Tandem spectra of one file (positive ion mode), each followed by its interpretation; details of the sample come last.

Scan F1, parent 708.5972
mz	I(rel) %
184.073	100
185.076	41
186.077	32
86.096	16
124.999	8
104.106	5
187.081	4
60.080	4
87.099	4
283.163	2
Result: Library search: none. No formula scored well. Low-mass fragments fit 104.106 C5H14NO+, 86.096 C5H12N+. RT 12.9 min.

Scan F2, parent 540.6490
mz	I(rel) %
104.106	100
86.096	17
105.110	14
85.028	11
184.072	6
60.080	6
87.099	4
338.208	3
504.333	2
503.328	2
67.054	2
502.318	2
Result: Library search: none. No formula scored well. Low-mass fragments fit 104.106 C5H14NO+, 86.096 C5H12N+, 85.028 C4H5O2+, 60.080 C3H10N+. RT 13.1 min.

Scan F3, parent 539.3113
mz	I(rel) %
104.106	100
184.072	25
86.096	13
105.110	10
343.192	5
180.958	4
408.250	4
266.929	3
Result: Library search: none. No formula scored well. Low-mass fragments fit 104.106 C5H14NO+, 86.096 C5H12N+. RT 13.0 min.

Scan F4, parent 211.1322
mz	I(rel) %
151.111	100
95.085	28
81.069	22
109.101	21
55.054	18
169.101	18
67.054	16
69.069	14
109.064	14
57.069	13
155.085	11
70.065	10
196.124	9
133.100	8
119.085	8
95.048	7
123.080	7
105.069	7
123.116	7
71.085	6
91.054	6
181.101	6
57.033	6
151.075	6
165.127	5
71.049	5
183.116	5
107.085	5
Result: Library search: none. No formula scored well. Losses from the precursor: C2H4O2 to 151.111. Low-mass fragments fit 151.111 C10H15O+, 151.075 C9H11O2+, 133.100 C10H13+, 123.116 C9H15+, 123.080 C8H11O+, 119.085 C9H11+, 109.101 C8H13+, 109.064 C7H9O+, 105.069 C8H9+, 95.085 C7H11+, 95.048 C6H7O+, 91.054 C7H7+, 81.069 C6H9+, 71.085 C5H11+, 71.049 C4H7O+, 69.069 C5H9+, 67.054 C5H7+, 57.069 C4H9+, 57.033 C3H5O+, 55.054 C4H7+. RT 12.8 min.

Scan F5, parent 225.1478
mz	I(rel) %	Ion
57.069	100	C4H9+
165.127	52	C11H17O+ loss of C2H4O2
55.054	35	C4H7+
95.085	35	C7H11+
81.069	35	C6H9+
67.054	33	C5H7+
109.100	26	C8H13+
69.069	25	C5H9+
83.085	23	C6H11+
56.964	19
71.085	17	C5H11+
197.011	16
109.064	15	C7H9O+
169.101	13
93.069	13	C7H9+
155.085	12	C12H11+ loss of CH10O3
79.053	11	C6H7+
197.096	10
71.049	10	C4H7O+
91.054	10	C7H7+
85.064	10	C5H9O+
123.116	9	C9H15+
81.033	8	C5H5O+
105.069	8	C8H9+
57.033	8	C3H5O+
95.048	8	C6H7O+
85.101	8	C6H13+
100.111	7
Result: Likely formula C13H20O3 ([M+H]+, ion C13H21O3+). RT 12.9 min.
Structure candidates for C13H20O3 [M+H]+, most likely first: Furfuryl octanoate, CCCCCCCC(=O)OCc1ccco1 19% | 3-(5-hexylfuran-2-yl)propanoic acid, CCCCCCc1ccc(CCC(=O)O)o1 4% | other 77%

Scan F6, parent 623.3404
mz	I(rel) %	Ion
57.070	100	C4H9+
91.054	81	C7H7+
95.085	79	C7H11+
71.085	75	C5H11+
67.054	72	C5H7+
81.069	70	C6H9+
79.054	58	C6H7+
93.069	54	C7H9+
85.101	48	C6H13+
105.069	44	C8H9+
131.085	42	C10H11+
117.069	36	C9H9+
109.101	36	C8H13+
119.085	33	C9H11+
83.085	32	C6H11+
69.069	28	C5H9+
55.054	24	C4H7+
145.101	22	C11H13+
107.085	20	C8H11+
133.101	18	C10H13+
129.069	17	C10H9+
97.101	16	C7H13+
143.085	15	C11H11+
95.049	14	C6H7O+
123.116	14	C9H15+
159.116	13	C12H15+
121.101	12	C9H13+
239.236	11
Result: Ion formula C33H51O11+; adduct and structure open. Likely class: Steroids and steroid derivatives. This scan alone may not settle the call. RT 12.9 min.

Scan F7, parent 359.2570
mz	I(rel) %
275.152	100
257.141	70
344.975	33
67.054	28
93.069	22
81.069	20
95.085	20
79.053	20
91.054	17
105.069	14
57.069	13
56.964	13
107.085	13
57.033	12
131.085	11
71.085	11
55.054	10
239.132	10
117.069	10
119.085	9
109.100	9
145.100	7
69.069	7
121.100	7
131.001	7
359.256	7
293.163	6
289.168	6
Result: Tentative composition C23H35O3+. Some main peaks are unassigned, so the spectrum may be mixed. RT 12.9 min.

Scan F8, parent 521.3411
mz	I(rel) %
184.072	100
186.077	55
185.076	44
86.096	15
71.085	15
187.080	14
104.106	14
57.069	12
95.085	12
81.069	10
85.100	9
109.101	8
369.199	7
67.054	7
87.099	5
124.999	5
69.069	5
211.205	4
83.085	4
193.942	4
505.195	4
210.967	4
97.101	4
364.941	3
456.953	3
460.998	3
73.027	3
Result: Tentatively the lipid LPC 18:2 (C26H50NO7P, [M+H]+). What was isolated is the M+1 isotope of that ion. RT 13.0 min.

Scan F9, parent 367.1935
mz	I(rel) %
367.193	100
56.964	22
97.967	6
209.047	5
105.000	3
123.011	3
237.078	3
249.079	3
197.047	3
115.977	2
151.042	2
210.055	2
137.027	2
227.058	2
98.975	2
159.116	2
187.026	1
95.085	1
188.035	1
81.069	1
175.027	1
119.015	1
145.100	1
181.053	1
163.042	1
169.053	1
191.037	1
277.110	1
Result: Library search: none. No formula scored well. Low-mass fragments fit 159.116 C12H15+, 145.100 C11H13+, 95.085 C7H11+, 81.069 C6H9+. RT 12.8 min.

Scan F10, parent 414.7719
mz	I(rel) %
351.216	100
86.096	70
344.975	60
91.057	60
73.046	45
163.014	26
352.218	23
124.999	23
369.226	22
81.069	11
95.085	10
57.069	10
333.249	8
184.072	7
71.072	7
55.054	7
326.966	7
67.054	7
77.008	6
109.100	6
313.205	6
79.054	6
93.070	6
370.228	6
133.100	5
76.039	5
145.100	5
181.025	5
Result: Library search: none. No formula scored well. Low-mass fragments fit 145.100 C11H13+, 109.100 C8H13+, 95.085 C7H11+, 93.070 C7H9+, 86.096 C5H12N+, 81.069 C6H9+, 79.054 C6H7+, 76.039 C2H6NO2+, 67.054 C5H7+, 57.069 C4H9+, 55.054 C4H7+. RT 12.8 min.

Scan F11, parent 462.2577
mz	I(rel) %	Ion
104.106	100	C5H14NO+
403.185	65
146.981	17	C2H5NaO4P+
257.211	16
86.096	14	C5H12N+
462.260	10	C20H42NNaO7P+ precursor
178.112	4
109.958	4
57.070	4
242.123	4
359.159	4
137.041	3
153.986	3
61.932	3
138.858	3
Result: Likely the lipid LPC 12:0 (C20H42NO7P, [M+Na]+). RT 12.7 min.

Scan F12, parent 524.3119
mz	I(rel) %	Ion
104.106	100	C5H14NO+
86.096	59	C5H12N+
184.072	59	C5H15NO4P+
524.311	19	C28H47NO6P+ precursor
124.999	14	C2H6O4P+
163.015	9	C5H8O4P+
181.025	9	C5H10O5P+
60.080	6	C3H10N+
71.072	6
341.178	4
95.085	3
57.069	3
67.054	3
91.054	3
81.069	3
79.054	2
105.109	2
450.297	2
506.358	2
314.029	2
477.169	2
Result: Tentative composition C28H47NO6P+. Likely class: Glycerophospholipids. RT 12.9 min.

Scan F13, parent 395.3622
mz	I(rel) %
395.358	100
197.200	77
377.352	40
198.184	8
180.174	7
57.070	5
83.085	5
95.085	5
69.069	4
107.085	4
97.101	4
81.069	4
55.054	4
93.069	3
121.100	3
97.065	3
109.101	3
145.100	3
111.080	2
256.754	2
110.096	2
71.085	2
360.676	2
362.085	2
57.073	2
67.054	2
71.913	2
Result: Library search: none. No formula scored well. Low-mass fragments fit 107.085 C8H11+, 95.085 C7H11+, 83.085 C6H11+, 69.069 C5H9+, 57.070 C4H9+. RT 12.8 min.

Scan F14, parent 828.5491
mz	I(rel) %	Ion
146.981	100	C2H5NaO4P+
86.096	64	C5H12N+
647.489	51
87.099	13
646.487	13
184.072	12
147.984	11
57.069	10	C4H9+
71.072	9
91.053	8	C7H7+
771.481	8
625.507	8
95.085	7	C7H11+
71.085	7	C5H11+
81.069	7	C6H9+
67.054	7	C5H7+
148.985	7
79.053	6	C6H7+
93.069	5	C7H9+
645.484	5	C43H65O4+
85.100	4	C6H13+
117.069	4	C9H9+
83.085	4
56.049	3
109.100	3
119.085	3
105.069	3
131.084	3
Result: Likely formula C46H80NO8P ([M+Na]+, ion C46H80NNaO8P+). Likely class: Glycerophospholipids. RT 12.7 min.

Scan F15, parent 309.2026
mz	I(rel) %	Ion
309.203	100	C18H29O4+ precursor
56.964	49
237.115	41
299.116	31
161.132	27	C12H17+
69.069	26	C5H9+
57.069	26	C4H9+
95.085	22	C7H11+
219.105	20
81.069	18	C6H9+
55.054	16	C4H7+
281.105	16
93.069	15	C7H9+
67.054	14	C5H7+
251.100	14
295.210	14
235.100	13
119.085	13	C9H11+
83.085	13	C6H11+
121.100	11	C9H13+
197.129	11
107.085	10	C8H11+
133.100	10	C10H13+
215.074	9
105.069	9	C8H9+
219.068	8
195.031	8
109.101	7	C8H13+
Result: Tentative composition C18H29O4+. RT 12.7 min.

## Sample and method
Species: Homo sapiens
MS platform: Orbitrap Fusion Lumos
Extract: cold ethanol protein precipitation
Method: C18 HSS T3, positive mode
Material: plasma (NIST RM 8231 suite)
Group: suite 2 material C
Title: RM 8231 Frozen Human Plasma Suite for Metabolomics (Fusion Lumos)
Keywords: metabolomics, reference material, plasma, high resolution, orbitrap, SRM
